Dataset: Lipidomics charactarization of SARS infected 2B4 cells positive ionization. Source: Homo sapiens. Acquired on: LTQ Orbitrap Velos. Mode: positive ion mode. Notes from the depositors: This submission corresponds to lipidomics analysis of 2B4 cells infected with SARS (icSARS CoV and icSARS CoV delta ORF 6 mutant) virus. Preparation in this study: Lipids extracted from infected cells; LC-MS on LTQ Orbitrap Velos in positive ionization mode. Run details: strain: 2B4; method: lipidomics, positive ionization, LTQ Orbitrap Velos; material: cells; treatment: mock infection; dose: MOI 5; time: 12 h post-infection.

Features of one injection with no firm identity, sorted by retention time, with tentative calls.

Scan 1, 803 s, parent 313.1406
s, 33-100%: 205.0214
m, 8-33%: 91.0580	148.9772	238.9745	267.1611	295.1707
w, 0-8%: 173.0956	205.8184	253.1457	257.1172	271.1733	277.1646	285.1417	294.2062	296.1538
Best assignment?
Composition C19H21O4+; not identified further. This scan alone may not settle the call. Much of the strong signal is not assigned to this ion.

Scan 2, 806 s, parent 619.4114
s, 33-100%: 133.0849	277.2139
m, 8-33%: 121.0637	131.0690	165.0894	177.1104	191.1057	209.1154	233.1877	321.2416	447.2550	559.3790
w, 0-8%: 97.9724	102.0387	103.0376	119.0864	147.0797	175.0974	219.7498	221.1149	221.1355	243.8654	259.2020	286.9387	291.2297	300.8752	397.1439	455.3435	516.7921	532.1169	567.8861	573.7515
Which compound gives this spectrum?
Tentative formulas, best first: C31H59N2O10+, score 0.41. By mass alone: 133.0849 C6H13O3+, 121.0637 C8H9O+, 103.0376 C4H7O3+. Possible markers: 133.0849 (polyethylene glycol unit).

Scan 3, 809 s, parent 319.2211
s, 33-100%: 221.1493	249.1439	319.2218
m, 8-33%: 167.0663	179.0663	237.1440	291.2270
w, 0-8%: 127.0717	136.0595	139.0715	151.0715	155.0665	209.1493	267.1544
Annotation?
Tentative formulas, best first: C18H32NaO3+, score 0.10. Mass differences fit CO to 291.2270.

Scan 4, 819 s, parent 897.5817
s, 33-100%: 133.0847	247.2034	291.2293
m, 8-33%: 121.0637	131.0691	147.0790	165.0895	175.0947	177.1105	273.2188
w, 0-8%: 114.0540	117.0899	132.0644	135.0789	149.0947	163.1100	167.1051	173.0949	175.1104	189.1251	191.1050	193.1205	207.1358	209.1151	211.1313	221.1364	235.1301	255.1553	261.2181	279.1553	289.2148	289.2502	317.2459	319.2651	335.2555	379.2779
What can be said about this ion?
By mass alone: 133.0847 C6H13O3+, 131.0691 C6H11O3+, 121.0637 C8H9O+. Possible markers: 133.0847 (polyethylene glycol unit).

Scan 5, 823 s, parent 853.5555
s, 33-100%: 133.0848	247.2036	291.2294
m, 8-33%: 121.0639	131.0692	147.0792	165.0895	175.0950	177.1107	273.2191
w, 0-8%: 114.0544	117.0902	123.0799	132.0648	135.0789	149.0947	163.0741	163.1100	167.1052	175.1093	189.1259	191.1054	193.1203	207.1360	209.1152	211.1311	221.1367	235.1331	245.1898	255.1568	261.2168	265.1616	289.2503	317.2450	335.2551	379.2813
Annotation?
By mass alone: 133.0848 C6H13O3+, 131.0692 C6H11O3+, 121.0639 C8H9O+. Possible markers: 133.0848 (polyethylene glycol unit).

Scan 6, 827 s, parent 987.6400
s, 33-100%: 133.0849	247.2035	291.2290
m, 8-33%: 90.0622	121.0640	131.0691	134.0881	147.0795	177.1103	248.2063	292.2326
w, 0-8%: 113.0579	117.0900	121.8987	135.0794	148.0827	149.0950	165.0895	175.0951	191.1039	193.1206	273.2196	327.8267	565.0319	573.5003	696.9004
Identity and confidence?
By mass alone: 149.0950 C10H13O+, 135.0794 C9H11O+, 133.0849 C6H13O3+, 131.0691 C6H11O3+, 121.0640 C8H9O+, 117.0900 C6H13O2+. Possible markers: 133.0849 (polyethylene glycol unit).

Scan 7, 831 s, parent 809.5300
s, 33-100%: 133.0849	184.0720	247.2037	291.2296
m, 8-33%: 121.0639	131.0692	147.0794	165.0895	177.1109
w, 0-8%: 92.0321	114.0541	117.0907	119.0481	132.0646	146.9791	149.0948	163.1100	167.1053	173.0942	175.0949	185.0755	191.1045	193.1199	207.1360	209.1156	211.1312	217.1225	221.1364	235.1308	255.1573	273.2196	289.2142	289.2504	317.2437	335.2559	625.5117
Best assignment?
By mass alone: 149.0948 C10H13O+, 133.0849 C6H13O3+, 131.0692 C6H11O3+, 121.0639 C8H9O+. Possible markers: 133.0849 (polyethylene glycol unit).

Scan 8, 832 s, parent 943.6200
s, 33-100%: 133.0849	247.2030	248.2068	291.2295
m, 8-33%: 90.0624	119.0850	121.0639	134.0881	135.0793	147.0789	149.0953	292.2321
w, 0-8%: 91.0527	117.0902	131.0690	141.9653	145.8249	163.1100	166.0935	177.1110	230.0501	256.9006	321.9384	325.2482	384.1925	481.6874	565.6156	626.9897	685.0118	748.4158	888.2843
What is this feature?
By mass alone: 149.0953 C10H13O+, 135.0793 C9H11O+, 133.0849 C6H13O3+, 121.0639 C8H9O+, 119.0850 C9H11+, 117.0902 C6H13O2+. Possible markers: 133.0849 (polyethylene glycol unit).

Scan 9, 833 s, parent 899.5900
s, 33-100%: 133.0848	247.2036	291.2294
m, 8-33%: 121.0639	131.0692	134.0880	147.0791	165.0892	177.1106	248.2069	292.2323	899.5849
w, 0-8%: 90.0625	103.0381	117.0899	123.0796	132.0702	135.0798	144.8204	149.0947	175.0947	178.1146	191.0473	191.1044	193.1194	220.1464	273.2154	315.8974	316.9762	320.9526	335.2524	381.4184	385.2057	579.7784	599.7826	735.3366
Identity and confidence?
By mass alone: 133.0848 C6H13O3+, 131.0692 C6H11O3+, 121.0639 C8H9O+, 117.0899 C6H13O2+, 103.0381 C4H7O3+. Possible markers: 133.0848 (polyethylene glycol unit).

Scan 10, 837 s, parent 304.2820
s, 33-100%: 304.2822 [C17H38NO3+ precursor]
m, 8-33%: 122.0803 [C4H12NO3+]	256.2615 [C16H34NO+]
w, 0-8%: 118.0854 [C5H12NO2+]	286.2718 [C17H36NO2+]
What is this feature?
Tentatively N,N-bis(2-hydroxyethyl)tridecan-1-amine oxide, CCCCCCCCCCCCC[N+]([O-])(CCO)CCO or a related isomer (C17H37NO3, [M+H]+). Confidence 0.52.
Possible structures for C17H37NO3 [M+H]+ (probability): N,N-bis(2-hydroxyethyl)tridecan-1-amine oxide, CCCCCCCCCCCCC[N+]([O-])(CCO)CCO 0.39; something else 0.61

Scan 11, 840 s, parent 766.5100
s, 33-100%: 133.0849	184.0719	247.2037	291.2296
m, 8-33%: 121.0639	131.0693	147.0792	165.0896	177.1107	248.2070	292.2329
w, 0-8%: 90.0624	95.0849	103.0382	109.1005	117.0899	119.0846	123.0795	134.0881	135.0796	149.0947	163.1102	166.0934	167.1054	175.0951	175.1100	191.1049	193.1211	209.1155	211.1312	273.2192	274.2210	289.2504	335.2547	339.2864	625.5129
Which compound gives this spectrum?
By mass alone: 133.0849 C6H13O3+, 131.0693 C6H11O3+, 121.0639 C8H9O+, 103.0382 C4H7O3+. Possible markers: 133.0849 (polyethylene glycol unit).

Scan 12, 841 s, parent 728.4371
s, 33-100%: 121.0638 [C8H9O+]	133.0849 [C6H13O3+]	165.0896 [C10H13O2+]
m, 8-33%: 147.0794 [C10H11O+]	209.1156 [C12H17O3+]
w, 0-8%: 91.0537	93.0694 [C7H9+]	117.0899	119.0486	119.0843	122.0670	131.0689 [C6H11O3+]	134.0883	135.0790	146.9805	149.0947	163.0736	175.0948	177.1105 [C8H17O4+]	184.0718	191.1050	193.1213	339.2821	344.9713	356.1358
What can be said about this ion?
Tentatively OCCOCCOCCOCCOCCOCCOCCOCCOCCOCCOCCOCCOCCOCCOc1ccccc1 (C34H62O15, [M+NH4]+). Confidence 0.61.
Possible structures for C34H62O15 [M+NH4]+ (probability): OCCOCCOCCOCCOCCOCCOCCOCCOCCOCCOCCOCCOCCOCCOc1ccccc1 0.61; something else 0.39

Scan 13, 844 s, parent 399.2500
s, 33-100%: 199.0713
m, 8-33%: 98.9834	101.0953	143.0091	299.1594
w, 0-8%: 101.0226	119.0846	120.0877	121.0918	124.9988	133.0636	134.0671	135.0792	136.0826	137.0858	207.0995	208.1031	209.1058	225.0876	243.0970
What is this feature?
By mass alone: 119.0846 C9H11+, 101.0953 C6H13O+.

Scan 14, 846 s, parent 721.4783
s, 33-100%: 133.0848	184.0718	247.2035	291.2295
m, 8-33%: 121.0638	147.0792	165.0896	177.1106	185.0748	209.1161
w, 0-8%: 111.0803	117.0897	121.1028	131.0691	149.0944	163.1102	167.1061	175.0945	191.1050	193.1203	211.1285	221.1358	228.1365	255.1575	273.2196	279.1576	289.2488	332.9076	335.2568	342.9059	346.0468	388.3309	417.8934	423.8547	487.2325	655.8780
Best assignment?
Tentative formulas, best first: C48H65O5+, score 0.17. By mass alone: 133.0848 C6H13O3+, 131.0691 C6H11O3+, 121.0638 C8H9O+. Possible markers: 133.0848 (polyethylene glycol unit).

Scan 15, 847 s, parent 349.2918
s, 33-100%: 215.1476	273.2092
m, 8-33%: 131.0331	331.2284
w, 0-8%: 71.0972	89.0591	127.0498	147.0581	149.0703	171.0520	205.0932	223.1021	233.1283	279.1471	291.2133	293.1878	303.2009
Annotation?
By mass alone: 131.0331 C5H7O4+, 89.0591 C4H9O2+.

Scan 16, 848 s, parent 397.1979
s, 33-100%: 119.0847 [C9H11+]	133.0638 [C9H9O+]	135.0794 [C9H11O+]	207.1001 [C12H15O3+]
m, 8-33%: 95.0485 [C6H7O+]	101.0227 [C4H5O3+]	107.0848 [C8H11+]	111.0432 [C6H7O2+]	129.0537 [C6H9O3+]	145.1001 [C11H13+]	149.0949 [C10H13O+]	157.1000 [C12H13+]	161.0949 [C11H13O+]	171.1155 [C13H15+]	199.1104 [C14H15O+]	263.1259 [C15H19O4+]
w, 0-8%: 99.0434	101.0587	113.0590 [C6H9O2+]	115.0380	133.1000 [C10H13+]	147.1158	151.0743	156.0923	159.0794	159.1158	173.0946 [C12H13O+]	175.1105	249.1432	327.1295
What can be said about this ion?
Tentative composition C24H29O5+. Confidence 0.58.
Possible structures for C24H30O6 [M+H-H2O]+ (probability): Dimethyldibenzylidene sorbitol, Cc1ccc(C2OC3COC(c4ccc(C)c(C)c4)OC3C(C(O)CO)O2)cc1C 0.10; Cc1cc(C)cc(C2OC3COC(c4cc(C)cc(C)c4)OC3C(C(O)CO)O2)c1 0.03; something else 0.87
